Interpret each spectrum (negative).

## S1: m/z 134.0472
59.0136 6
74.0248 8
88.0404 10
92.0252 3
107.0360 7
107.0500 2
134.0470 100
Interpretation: Composition C5H4N5-; not identified further. RT = 10.1 min Collision energy 40.

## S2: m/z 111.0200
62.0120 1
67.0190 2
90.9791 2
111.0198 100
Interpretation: Ion C4H3N2O2-, likely [M-H]- of C4H4N2O2; structure open. RT = 10.1 min Collision energy 40.

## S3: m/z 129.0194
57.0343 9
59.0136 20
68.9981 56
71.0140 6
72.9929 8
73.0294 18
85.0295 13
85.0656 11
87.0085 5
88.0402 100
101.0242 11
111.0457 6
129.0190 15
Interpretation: Composition C5H5O4-; not identified further. The spectrum may be mixed. RT = 10.2 min Collision energy 40.
Peaks:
  57.0343 C3H5O- (C2O3 lost)
  59.0136 C2H3O2- (C3H2O2 lost)
  68.9981 C3HO2- (C2H4O2 lost)
  71.0140 C3H3O2- (C2H2O2 lost)
  72.9929 C2HO3- (C3H4O lost)
  73.0294 C3H5O2- (C2O2 lost)
  85.0295 C4H5O2- (CO2 lost)
  87.0085 C3H3O3- (C2H2O lost)
  101.0242 C4H5O3- (CO lost)
  129.0190 precursor

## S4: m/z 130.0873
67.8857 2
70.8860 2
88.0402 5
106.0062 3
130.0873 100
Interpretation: Composition C6H12NO2-; not identified further. RT = 10.2 min Collision energy 40.

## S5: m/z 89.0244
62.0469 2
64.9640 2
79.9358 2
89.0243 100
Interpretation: Best ion formula, uncertain: C3H5O3-. RT = 10.2 min Collision energy 40.

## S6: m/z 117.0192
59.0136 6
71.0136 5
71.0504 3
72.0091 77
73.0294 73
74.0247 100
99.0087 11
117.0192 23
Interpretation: Composition C4H5O4-; not identified further. The spectrum may be mixed. RT = 10.2 min Collision energy 40.

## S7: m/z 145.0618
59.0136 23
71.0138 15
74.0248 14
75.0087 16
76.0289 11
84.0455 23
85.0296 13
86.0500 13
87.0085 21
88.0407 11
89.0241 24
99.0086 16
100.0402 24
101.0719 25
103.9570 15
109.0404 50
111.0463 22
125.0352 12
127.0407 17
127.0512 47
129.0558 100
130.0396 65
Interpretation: Composition C5H9N2O3-; not identified further. Likely class: Carboxylic acids and derivatives. RT = 10.3 min Collision energy 40.
Peaks:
  59.0136 C2H3O2- (C3H6N2O lost)
  71.0138 C3H3O2- (C2H6N2O lost)
  74.0248 C2H4NO2- (C3H5NO lost)
  75.0087 C2H3O3- (C3H6N2 lost)
  84.0455 C4H6NO- (CH3NO2 lost)
  85.0296 C4H5O2- (CH4N2O lost)
  87.0085 C3H3O3- (C2H6N2 lost)
  88.0407 C3H6NO2- (C2H3NO lost)
  89.0241 C3H5O3- (C2H4N2 lost)
  99.0086 C4H3O3- (CH6N2 lost)
  100.0402 C4H6NO2- (CH3NO lost)
  101.0719 C4H9N2O- (CO2 lost)
  109.0404 C5H5N2O- (2 H2O lost)
  127.0512 C5H7N2O2- (H2O lost)

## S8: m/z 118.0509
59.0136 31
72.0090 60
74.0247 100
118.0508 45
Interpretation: Likely threonine, CC(O)C(N)C(=O)O or a close isomer (C4H9NO3, [M-H]-). RT = 10.4 min Collision energy 40.
Chance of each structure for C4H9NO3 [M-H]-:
  threonine, CC(O)C(N)C(=O)O 49%
  2,3-dihydroxybutanamide, CC(O)C(O)C(N)=O 16%
  not listed 35%
Peaks:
  59.0136 C2H3O2- (C2H5NO lost)
  72.0090 C2H2NO2- (C2H6O lost)
  74.0247 C2H4NO2- (C2H4O lost)
  118.0508 precursor

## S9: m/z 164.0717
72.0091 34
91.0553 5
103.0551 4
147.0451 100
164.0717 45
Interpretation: [M-H]- of C9H11NO2; best candidate, uncertain: Phenylalanine, NC(Cc1ccccc1)C(=O)O. Likely class: Carboxylic acids and derivatives. RT = 10.4 min Collision energy 40.
Chance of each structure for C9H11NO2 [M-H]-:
  Phenylalanine, NC(Cc1ccccc1)C(=O)O 66%
  not listed 34%
Peaks:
  72.0091 C2H2NO2- (C7H8 lost)
  91.0553 C7H7- (C2H3NO2 lost)
  147.0451 C9H7O2- (NH3 lost)
  164.0717 precursor

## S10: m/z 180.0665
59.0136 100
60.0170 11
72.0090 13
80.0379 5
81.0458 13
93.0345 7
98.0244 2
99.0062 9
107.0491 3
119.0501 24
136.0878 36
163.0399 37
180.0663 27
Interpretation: Mass differences fit NH3 to 163.0399. Small ions: 93.0345 C6H5O-, 72.0090 C2H2NO2-, 59.0136 C2H3O2-. No confident formula. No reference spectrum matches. RT = 10.4 min Collision energy 40.

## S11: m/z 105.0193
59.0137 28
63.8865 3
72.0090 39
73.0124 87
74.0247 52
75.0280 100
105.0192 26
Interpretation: Composition C3H5O4-; not identified further. Much of the strong signal is not assigned to this ion. The spectrum may be mixed. RT = 10.5 min Collision energy 40.

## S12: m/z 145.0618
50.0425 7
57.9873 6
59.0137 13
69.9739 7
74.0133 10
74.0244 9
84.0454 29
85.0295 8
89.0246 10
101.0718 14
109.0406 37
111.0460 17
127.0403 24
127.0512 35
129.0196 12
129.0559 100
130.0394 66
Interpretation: Composition C5H9N2O3-; not identified further. RT = 10.5 min Collision energy 40.

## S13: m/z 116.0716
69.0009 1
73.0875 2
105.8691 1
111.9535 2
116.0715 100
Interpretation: Best ion formula, uncertain: C5H10NO2-. RT = 10.6 min Collision energy 40.

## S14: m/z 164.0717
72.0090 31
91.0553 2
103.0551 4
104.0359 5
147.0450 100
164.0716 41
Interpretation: [M-H]- of C9H11NO2; best candidate, uncertain: Phenylalanine, NC(Cc1ccccc1)C(=O)O. Likely class: Carboxylic acids and derivatives. RT = 10.6 min Collision energy 40.
Chance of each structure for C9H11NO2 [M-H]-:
  Phenylalanine, NC(Cc1ccccc1)C(=O)O 66%
  not listed 34%
Peaks:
  72.0090 C2H2NO2- (C7H8 lost)
  103.0551 C8H7- (CH3NO2 lost)
  147.0450 C9H7O2- (NH3 lost)
  164.0716 precursor

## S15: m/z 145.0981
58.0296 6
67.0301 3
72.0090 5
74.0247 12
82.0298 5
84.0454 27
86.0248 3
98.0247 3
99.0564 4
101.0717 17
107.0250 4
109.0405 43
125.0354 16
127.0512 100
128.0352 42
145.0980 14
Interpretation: Composition C6H13N2O2-; not identified further. Much of the strong signal is not assigned to this ion. The spectrum may be mixed. RT = 10.6 min Collision energy 40.

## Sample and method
Species named by the depositors: Homo sapiens
Acquired on: Thermo Q Exactive Plus Orbitrap
Study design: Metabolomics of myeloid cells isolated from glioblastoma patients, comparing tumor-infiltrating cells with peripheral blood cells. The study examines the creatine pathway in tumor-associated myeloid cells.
Run details: material: Brain; chromatography: HILIC; Water''s Xbridge amide (100 x 3mm, 3.5 um)
Title: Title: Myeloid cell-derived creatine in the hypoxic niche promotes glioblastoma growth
